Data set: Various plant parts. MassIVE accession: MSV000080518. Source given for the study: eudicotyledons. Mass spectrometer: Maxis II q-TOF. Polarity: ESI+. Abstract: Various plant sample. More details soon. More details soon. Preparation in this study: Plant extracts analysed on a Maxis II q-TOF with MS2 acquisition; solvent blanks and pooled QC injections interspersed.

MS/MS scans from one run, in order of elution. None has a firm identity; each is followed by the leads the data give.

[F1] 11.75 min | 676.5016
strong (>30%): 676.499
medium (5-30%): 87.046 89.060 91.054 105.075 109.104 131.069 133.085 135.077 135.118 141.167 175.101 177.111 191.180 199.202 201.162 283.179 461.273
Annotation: By mass alone: 91.054 C7H7+, 89.060 C4H9O2+. Possible markers: 91.054 (benzyl or tropylium), 89.060 (polyethylene glycol unit).

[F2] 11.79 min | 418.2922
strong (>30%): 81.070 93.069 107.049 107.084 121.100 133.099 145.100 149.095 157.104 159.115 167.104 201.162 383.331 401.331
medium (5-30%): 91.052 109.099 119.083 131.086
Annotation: By mass alone: 107.049 C7H7O+, 93.069 C7H9+, 81.070 C6H9+.

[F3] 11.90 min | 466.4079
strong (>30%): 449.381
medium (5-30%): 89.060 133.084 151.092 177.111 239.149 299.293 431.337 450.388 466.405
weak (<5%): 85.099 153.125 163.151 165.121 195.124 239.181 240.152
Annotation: Losses from the precursor: NH3 to 449.381. By mass alone: 89.060 C4H9O2+. Possible markers: 89.060 (polyethylene glycol unit).

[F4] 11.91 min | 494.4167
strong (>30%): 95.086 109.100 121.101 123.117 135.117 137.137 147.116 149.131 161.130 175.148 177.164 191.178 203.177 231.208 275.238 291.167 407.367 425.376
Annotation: No confident match or formula.

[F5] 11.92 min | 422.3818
strong (>30%): 195.121 [C8H19O5+] 405.355 [C23H49O5+ loss of NH3]
medium (5-30%): 89.059 133.085 177.112 191.178 [C14H23+] 406.356
weak (<5%): 85.100 107.072 109.102 147.118 189.166 203.179 [C15H23+] 215.180 243.175 268.259
Annotation: Tentatively 2-[2-[2-(2-pentadecoxyethoxy)ethoxy]ethoxy]ethanol, CCCCCCCCCCCCCCCOCCOCCOCCOCCO or a related isomer (C23H48O5, [M+NH4]+).
Possible structures for C23H48O5 [M+NH4]+ (probability): 2-[2-[2-(2-pentadecoxyethoxy)ethoxy]ethoxy]ethanol, CCCCCCCCCCCCCCCOCCOCCOCCOCCO 0.61; other 0.39

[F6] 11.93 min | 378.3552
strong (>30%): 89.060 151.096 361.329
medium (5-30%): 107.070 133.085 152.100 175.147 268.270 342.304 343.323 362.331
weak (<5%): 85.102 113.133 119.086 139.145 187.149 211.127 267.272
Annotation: Losses from the precursor: NH3 to 361.329. By mass alone: 107.070 C4H11O3+.

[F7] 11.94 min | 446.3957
strong (>30%): 411.362 [C29H47O+ loss of H2O + NH3] 429.370 [C29H49O2+ loss of NH3]
medium (5-30%): 165.093 189.162 191.178 [C14H23+] 203.179 [C15H23+] 207.171 393.344 410.346 412.363 427.355 428.355 430.374 446.394 [precursor]
weak (<5%): 95.085 [C7H11+] 135.116 221.192 429.424
Annotation: C29H52NO2+; most likely C29H48O2 as [M+NH4]+. No structure assigned. Class: Steroids and steroid derivatives. A better scan would help confirm this.

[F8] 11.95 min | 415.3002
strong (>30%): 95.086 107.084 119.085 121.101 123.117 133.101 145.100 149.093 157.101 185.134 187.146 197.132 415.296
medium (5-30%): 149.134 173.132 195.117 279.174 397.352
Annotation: By mass alone: 157.101 C12H13+, 119.085 C9H11+, 95.086 C7H11+.
